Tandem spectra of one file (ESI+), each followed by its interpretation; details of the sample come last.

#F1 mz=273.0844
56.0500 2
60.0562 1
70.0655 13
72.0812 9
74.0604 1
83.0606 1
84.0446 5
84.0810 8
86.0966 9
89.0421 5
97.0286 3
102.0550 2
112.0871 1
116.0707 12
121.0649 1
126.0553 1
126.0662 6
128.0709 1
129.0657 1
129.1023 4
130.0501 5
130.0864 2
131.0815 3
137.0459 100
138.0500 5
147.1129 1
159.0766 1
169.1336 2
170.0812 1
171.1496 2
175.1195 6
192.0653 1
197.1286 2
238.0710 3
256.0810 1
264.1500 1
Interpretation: Tentative composition C10H9N8O2+. This scan alone may not settle the call. Eluted at 0.4 min.
Annotated peaks: m/z 84.0446 C4H6NO+; m/z 137.0459 C5H5N4O+

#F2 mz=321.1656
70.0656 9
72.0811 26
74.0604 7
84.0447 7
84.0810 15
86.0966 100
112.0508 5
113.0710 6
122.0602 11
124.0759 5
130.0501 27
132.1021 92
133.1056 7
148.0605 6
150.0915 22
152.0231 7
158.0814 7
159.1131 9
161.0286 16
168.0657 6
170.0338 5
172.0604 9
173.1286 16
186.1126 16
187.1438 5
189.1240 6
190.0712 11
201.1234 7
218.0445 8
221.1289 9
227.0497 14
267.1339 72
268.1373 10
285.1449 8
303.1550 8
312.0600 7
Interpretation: C13H25N2O7+; most likely C13H24N2O7 as [M+H]+. No structure assigned. This scan alone may not settle the call. Eluted at 0.4 min.
Annotated peaks: m/z 70.0656 C4H8N+; m/z 72.0811 C4H10N+; m/z 74.0604 C3H8NO+; m/z 84.0447 C4H6NO+; m/z 84.0810 C5H10N+; m/z 86.0966 C5H12N+; m/z 113.0710 C5H9N2O+; m/z 122.0602 C7H8NO+; m/z 124.0759 C7H10NO+; m/z 130.0501 C5H8NO3+; m/z 132.1021 C6H14NO2+; m/z 148.0605 C5H10NO4+; m/z 150.0915 C9H12NO+; m/z 158.0814 C7H12NO3+; m/z 159.1131 C7H15N2O2+; m/z 168.0657 C8H10NO3+; m/z 172.0604 C7H10NO4+; m/z 173.1286 C8H17N2O2+; m/z 186.1126 C9H16NO3+; m/z 187.1438 C9H19N2O2+; m/z 189.1240 C8H17N2O3+; m/z 190.0712 C7H12NO5+; m/z 201.1234 C9H17N2O3+; m/z 221.1289 C12H17N2O2+; m/z 267.1339 C13H19N2O4+ loss of 3 H2O; m/z 285.1449 C13H21N2O5+ loss of 2 H2O; m/z 303.1550 C13H23N2O6+ loss of H2O

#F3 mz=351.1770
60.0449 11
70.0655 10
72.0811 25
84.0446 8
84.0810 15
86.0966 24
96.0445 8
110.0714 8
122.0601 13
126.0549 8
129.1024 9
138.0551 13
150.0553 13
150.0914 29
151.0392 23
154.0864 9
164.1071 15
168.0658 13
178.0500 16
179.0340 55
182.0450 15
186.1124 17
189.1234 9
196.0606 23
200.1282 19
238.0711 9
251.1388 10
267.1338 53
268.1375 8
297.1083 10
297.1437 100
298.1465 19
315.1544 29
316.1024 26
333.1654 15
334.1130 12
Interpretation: C14H27N2O8+; most likely C14H26N2O8 as [M+H]+. No structure assigned. Eluted at 0.4 min.
Annotated peaks: m/z 60.0449 C2H6NO+; m/z 70.0655 C4H8N+; m/z 72.0811 C4H10N+; m/z 84.0446 C4H6NO+; m/z 84.0810 C5H10N+; m/z 86.0966 C5H12N+; m/z 96.0445 C5H6NO+; m/z 122.0601 C7H8NO+; m/z 126.0549 C6H8NO2+; m/z 129.1024 C6H13N2O+; m/z 138.0551 C7H8NO2+; m/z 150.0553 C8H8NO2+; m/z 150.0914 C9H12NO+; m/z 151.0392 C8H7O3+; m/z 154.0864 C8H12NO2+; m/z 164.1071 C10H14NO+; m/z 168.0658 C8H10NO3+; m/z 178.0500 C9H8NO3+; m/z 179.0340 C9H7O4+; m/z 182.0450 C8H8NO4+; m/z 186.1124 C9H16NO3+; m/z 189.1234 C8H17N2O3+; m/z 200.1282 C10H18NO3+; m/z 238.0711 C11H12NO5+; m/z 251.1388 C13H19N2O3+; m/z 267.1338 C13H19N2O4+ loss of CH8O4; m/z 297.1437 C14H21N2O5+ loss of 3 H2O; m/z 315.1544 C14H23N2O6+ loss of 2 H2O; m/z 333.1654 C14H25N2O7+ loss of H2O

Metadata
Species: Mus musculus
Mass spectrometer: Q Exactive
Material: feces
Method: C18 UHPLC, Q Exactive, positive mode
Strain: C57BL/6N
Study: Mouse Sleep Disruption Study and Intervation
